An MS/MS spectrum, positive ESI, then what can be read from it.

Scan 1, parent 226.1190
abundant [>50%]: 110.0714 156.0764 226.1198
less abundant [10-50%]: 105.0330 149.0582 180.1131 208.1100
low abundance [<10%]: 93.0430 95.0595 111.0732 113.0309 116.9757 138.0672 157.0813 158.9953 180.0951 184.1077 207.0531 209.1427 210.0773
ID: Likely formula C10H15N3O3 ([M+H]+, ion C10H16N3O3+). Likely class: Carboxylic acids and derivatives. Estimated probability 0.88. Elutes at 0.7 min.
Peak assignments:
- 95.0595 = C5H7N2+ (C5H9NO3 lost)
- 105.0330 = C7H5O+ (C3H11N3O2 lost)
- 110.0714 = C5H8N3+ (C5H8O3 lost)
- 138.0672 = C6H8N3O+ (C4H8O2 lost)
- 149.0582 = C7H7N3O+•
- 156.0764 = C6H10N3O2+ (C4H6O lost)
- 180.1131 = C9H14N3O+ (CH2O2 lost)
- 184.1077 = C8H14N3O2+ (C2H2O lost)
- 226.1198 = C10H16N3O3+ precursor
Chance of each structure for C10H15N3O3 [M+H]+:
- His-C4:0, CCCC(=O)NC(Cc1ncc[nH]1)C(=O)O (0.10)
- C4:0 N-Acyl Histidine, CCCC(=O)NC(Cc1cnc[nH]1)C(=O)O (in silico) (0.09)
- CC(C)C(=O)NC(Cc1cnc[nH]1)C(=O)O (in silico) (0.03)
- something else (0.78)

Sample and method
Species: Homo sapiens
Mass spectrometer: maXis
Study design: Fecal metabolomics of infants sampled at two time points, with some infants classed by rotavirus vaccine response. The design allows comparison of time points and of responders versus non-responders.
Clinical group: rotavirus vaccine responder
Material: stool
Extract: ethanol extraction
Recent antibiotic use: <1 week
Study: CMI - UVA Fecal Metabolomics 10.11.2018
